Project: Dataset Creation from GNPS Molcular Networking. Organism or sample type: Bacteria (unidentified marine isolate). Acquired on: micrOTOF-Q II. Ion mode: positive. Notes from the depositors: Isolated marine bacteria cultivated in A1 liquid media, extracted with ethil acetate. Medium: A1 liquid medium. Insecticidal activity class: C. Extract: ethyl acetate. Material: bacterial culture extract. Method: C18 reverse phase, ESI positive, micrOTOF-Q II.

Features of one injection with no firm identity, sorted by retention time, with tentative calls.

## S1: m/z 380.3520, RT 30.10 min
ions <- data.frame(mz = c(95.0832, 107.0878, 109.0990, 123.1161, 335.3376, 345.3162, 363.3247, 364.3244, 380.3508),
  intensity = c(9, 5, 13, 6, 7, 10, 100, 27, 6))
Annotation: Ion formula probably C24H46NO2+. Confidence 0.88.
Assigned peaks: 95.0832 = C7H11+; 109.0990 = C8H13+; 123.1161 = C9H15+; 345.3162 = C24H41O+ (H2O + NH3 lost); 363.3247 = C24H43O2+ (NH3 lost); 380.3508 = precursor

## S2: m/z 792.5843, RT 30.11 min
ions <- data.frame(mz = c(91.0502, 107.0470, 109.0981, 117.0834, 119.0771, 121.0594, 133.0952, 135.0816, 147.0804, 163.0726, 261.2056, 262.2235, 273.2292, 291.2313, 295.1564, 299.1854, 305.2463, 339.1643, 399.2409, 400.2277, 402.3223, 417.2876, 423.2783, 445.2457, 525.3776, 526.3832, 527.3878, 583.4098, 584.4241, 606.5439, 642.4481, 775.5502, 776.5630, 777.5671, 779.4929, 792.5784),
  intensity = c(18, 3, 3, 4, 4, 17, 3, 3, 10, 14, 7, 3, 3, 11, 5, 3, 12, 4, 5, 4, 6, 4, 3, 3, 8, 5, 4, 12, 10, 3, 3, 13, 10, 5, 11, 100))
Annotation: Losses from the precursor: NH3 to 775.5502. Low-mass fragments fit 133.0952 C5H13N2O2+.

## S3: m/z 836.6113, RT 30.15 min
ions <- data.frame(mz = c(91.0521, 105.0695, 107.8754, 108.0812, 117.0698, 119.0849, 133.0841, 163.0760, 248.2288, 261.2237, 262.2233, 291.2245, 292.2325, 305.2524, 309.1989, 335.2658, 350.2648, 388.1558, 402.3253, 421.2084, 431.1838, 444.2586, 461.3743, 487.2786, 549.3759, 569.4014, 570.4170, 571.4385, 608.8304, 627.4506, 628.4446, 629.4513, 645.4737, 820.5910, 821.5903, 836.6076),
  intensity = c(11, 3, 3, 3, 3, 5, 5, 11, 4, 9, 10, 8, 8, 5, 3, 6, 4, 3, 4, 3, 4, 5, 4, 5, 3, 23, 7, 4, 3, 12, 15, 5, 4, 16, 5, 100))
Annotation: Low-mass fragments fit 108.0812 C7H10N+.

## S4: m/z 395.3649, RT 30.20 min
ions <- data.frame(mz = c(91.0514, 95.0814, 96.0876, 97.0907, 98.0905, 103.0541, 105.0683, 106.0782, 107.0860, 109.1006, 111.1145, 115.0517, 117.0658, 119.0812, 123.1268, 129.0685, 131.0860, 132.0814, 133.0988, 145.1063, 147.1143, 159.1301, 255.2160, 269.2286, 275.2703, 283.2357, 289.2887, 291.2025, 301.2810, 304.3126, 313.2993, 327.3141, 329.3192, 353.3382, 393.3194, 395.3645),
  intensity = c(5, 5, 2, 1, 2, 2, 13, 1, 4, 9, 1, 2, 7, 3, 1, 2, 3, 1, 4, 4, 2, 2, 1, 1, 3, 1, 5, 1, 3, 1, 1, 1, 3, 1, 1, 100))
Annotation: Low-mass fragments fit 111.1145 C8H15+, 107.0860 C8H11+. Formula candidates: C24H47N2O2+ (score 0.28, explains 79%).

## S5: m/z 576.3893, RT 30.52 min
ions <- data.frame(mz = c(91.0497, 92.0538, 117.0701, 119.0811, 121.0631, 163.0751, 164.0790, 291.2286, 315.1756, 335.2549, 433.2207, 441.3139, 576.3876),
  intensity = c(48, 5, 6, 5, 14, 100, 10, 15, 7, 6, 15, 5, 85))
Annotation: C33H54NO7+; most likely C33H50O7 as [M+NH4]+. No structure assigned. Class: Benzene and substituted derivatives. Confidence 0.76.
Assigned peaks: 117.0701 = C9H9+; 121.0631 = C8H9O+; 163.0751 = C10H11O2+; 291.2286 = C19H31O2+; 335.2549 = C21H35O3+; 433.2207 = C24H33O7+; 576.3876 = precursor

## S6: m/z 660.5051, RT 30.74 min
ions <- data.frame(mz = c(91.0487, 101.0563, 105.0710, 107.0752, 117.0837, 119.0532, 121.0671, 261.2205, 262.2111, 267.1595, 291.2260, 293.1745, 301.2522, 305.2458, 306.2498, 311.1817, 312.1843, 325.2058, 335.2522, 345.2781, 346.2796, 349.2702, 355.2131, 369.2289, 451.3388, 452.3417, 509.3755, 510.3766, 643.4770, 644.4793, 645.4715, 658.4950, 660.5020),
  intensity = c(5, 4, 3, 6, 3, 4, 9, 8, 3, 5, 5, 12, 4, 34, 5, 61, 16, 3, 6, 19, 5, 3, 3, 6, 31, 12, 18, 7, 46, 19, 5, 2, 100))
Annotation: Ion formula probably C36H70NO9+. Confidence 0.59.
Assigned peaks: 105.0710 = C8H9+; 261.2205 = C18H29O+; 267.1595 = C15H23O4+; 293.1745 = C17H25O4+; 301.2522 = C21H33O+; 305.2458 = C20H33O2+; 345.2781 = C23H37O2+; 349.2702 = C22H37O3+; 643.4770 = C36H67O9+ (NH3 lost)

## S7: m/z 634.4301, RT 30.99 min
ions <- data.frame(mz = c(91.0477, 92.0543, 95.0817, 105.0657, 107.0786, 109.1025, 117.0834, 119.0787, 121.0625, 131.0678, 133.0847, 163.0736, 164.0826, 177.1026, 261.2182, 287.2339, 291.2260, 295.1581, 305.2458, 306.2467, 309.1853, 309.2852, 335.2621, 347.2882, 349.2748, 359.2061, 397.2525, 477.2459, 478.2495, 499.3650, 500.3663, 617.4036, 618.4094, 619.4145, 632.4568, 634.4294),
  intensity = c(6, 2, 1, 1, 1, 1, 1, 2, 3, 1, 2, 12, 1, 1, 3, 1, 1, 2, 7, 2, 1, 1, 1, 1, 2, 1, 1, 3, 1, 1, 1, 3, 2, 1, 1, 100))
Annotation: Losses from the precursor: NH3 to 617.4036. Low-mass fragments fit 109.1025 C8H13+.

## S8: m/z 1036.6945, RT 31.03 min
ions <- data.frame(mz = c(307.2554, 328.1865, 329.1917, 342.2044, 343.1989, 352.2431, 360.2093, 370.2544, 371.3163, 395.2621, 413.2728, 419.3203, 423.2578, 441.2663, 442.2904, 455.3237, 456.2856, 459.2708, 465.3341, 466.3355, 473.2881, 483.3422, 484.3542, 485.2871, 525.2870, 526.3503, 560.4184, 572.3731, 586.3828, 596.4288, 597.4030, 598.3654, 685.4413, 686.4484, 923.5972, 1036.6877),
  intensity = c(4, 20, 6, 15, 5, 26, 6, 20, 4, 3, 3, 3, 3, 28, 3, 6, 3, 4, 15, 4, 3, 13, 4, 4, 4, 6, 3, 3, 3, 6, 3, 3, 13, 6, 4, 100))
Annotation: [M+H]+ of C53H93N7O13; a weak lead is Pumilacidin B, CC(C)CCCCCCCCCC1CC(=O)NC(CCC(=O)O)C(=O)NC(CC(C)C)C(=O)NC(CC(C)C)C(=O)NC(CC(C)C)C(=O)NC(CC(=O)O)C(=O)NC(CC(C)C)C(=O)NC(C(C)C)C(=O)O1 or something close to it. Confidence 0.51.

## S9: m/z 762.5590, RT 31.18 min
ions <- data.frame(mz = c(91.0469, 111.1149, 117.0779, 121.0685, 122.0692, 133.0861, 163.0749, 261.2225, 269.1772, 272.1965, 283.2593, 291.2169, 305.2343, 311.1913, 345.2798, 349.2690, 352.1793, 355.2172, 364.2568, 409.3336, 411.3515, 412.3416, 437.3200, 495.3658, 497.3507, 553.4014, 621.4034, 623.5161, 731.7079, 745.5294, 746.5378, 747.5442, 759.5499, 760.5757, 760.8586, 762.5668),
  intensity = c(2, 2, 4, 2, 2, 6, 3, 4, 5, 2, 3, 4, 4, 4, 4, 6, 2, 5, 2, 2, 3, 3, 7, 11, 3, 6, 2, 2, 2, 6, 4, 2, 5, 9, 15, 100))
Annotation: Losses from the precursor: NH3 to 745.5294. Low-mass fragments fit 111.1149 C8H15+.

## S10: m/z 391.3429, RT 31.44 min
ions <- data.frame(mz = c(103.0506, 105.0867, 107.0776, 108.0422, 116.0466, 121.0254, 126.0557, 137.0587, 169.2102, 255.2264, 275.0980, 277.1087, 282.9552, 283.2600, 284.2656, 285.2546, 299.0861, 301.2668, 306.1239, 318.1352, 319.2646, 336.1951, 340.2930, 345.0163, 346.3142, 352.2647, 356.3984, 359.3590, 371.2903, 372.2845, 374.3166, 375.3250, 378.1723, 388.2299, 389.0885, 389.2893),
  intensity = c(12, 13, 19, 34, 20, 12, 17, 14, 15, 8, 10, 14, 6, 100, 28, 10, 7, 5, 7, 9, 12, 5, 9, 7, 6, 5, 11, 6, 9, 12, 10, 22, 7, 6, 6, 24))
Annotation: Ion formula probably C22H47O5+. This ion alone may not settle the call. Much of the strong signal is not assigned to this ion.

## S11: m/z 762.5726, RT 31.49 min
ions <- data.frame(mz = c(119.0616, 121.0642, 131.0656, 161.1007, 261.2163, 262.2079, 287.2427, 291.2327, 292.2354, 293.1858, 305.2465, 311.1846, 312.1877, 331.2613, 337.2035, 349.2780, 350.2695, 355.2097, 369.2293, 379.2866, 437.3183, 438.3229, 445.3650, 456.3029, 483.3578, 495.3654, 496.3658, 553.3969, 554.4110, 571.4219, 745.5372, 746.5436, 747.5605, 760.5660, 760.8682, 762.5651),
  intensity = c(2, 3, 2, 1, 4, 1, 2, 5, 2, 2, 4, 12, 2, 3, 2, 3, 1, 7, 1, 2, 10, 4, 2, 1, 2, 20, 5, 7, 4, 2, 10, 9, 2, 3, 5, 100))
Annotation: Losses from the precursor: NH3 to 745.5372.

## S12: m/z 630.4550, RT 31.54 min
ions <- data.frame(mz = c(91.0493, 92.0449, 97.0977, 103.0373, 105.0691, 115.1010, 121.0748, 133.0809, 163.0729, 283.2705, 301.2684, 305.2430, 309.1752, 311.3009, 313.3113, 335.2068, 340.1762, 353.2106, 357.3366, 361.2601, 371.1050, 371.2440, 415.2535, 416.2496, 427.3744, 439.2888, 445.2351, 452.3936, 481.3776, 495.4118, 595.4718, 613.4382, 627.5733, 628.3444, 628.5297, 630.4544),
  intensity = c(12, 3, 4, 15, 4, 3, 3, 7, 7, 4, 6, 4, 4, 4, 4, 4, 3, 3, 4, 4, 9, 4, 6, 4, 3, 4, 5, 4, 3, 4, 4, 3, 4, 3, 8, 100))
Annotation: The ion is C32H65NNaO9+. This ion alone may not settle the call.

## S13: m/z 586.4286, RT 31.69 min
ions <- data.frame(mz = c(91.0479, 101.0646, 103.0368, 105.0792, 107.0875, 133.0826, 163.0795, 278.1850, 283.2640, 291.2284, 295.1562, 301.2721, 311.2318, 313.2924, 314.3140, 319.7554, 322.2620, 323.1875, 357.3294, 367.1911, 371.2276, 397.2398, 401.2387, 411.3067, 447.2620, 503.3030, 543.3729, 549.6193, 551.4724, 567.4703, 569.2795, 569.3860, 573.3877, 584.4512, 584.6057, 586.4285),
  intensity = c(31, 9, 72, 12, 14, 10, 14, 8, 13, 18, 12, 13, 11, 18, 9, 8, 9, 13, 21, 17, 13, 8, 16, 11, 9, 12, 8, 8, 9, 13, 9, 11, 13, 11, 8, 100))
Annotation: Ion formula probably C30H61NNaO8+. This ion alone may not settle the call.

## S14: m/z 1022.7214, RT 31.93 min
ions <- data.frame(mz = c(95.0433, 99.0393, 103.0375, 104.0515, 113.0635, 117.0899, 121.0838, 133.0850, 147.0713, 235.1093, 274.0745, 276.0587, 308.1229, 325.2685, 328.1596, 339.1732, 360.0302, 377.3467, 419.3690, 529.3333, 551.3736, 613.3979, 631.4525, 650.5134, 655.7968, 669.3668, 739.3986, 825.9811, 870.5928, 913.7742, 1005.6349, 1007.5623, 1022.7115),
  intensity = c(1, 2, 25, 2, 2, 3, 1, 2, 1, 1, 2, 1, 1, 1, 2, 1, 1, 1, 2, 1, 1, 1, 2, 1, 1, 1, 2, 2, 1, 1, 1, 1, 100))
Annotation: Low-mass fragments fit 121.0838 C5H13O3+, 103.0375 C4H7O3+.

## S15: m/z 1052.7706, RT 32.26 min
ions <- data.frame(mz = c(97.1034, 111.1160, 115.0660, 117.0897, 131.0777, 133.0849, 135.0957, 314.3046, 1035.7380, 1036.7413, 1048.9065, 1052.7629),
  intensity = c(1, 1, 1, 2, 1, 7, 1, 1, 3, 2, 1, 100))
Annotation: Ion formula probably C52H110NO19+. Confidence 0.75.
Assigned peaks: 111.1160 = C8H15+; 117.0897 = C6H13O2+; 133.0849 = C6H13O3+; 314.3046 = C19H40NO2+; 1035.7380 = C52H107O19+ (NH3 lost); 1036.7413 = C51H106NO19+ (CH4 lost); 1052.7629 = precursor

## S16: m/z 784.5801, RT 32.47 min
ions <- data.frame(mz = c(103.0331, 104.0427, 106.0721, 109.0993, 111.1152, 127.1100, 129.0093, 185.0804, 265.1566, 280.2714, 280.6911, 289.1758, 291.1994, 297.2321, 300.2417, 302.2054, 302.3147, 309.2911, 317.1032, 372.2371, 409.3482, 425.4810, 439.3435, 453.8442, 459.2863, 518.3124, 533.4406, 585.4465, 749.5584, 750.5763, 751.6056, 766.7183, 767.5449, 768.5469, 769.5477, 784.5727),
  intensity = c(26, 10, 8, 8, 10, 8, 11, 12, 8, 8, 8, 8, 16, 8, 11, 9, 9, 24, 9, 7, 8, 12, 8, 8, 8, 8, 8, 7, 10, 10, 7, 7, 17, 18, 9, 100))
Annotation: Losses from the precursor: NH3 to 767.5449. Low-mass fragments fit 111.1152 C8H15+.
